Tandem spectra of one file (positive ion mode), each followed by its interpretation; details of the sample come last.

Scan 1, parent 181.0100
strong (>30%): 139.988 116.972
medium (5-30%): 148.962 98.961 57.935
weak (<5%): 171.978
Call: Reads as inorganic or metal-containing ion. (p = 0.80). It comes off at 533 s.

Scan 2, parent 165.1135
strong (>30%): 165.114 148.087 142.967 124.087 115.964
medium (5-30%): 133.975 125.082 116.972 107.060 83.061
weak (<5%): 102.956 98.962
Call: Ion formula probably C8H13N4+. Much of the strong signal is not assigned to this ion. It comes off at 535 s.

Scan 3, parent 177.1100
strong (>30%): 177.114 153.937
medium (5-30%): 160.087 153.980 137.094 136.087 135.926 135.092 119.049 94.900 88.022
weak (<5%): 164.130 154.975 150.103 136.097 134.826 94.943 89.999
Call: No confident formula. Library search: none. It comes off at 536 s.

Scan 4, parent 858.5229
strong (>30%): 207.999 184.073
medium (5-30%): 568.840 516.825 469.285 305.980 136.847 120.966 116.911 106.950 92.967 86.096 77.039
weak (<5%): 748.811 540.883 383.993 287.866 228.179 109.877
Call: Ion formula probably C46H78NNaO10P+. A better scan would help confirm this. (p = 0.90). It comes off at 537 s.
Assigned peaks: 207.999 = C3H8NNaO6P+; 86.096 = C5H12N+; 77.039 = C6H5+

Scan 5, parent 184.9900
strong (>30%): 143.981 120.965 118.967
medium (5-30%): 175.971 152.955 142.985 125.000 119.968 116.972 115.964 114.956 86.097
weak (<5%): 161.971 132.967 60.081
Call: Reads as inorganic or metal-containing ion. (p = 0.80). It comes off at 537 s.

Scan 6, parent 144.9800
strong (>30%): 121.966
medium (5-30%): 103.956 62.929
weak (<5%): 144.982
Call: Reads as inorganic or metal-containing ion. A better scan would help confirm this. (p = 0.78). It comes off at 539 s.

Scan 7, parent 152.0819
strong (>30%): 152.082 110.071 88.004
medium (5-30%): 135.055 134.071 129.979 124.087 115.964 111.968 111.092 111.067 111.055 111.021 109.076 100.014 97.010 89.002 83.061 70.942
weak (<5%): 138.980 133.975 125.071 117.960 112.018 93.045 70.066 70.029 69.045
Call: Ion formula probably C7H10N3O+. It comes off at 543 s.

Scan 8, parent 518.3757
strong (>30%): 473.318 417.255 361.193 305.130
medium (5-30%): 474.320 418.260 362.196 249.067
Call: Neutral losses: C2H7N to 473.318. Ranked ion formulas (unconfirmed): C31H53NO3P+ 0.21. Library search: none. It comes off at 543 s.

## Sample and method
Source: Mus musculus
MS platform: Q Exactive
Preparation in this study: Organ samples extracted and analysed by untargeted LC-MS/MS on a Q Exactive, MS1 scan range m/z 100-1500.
Sex: female
Material: heart
Title: ABX 3D Mouse Plates 22-28
Repository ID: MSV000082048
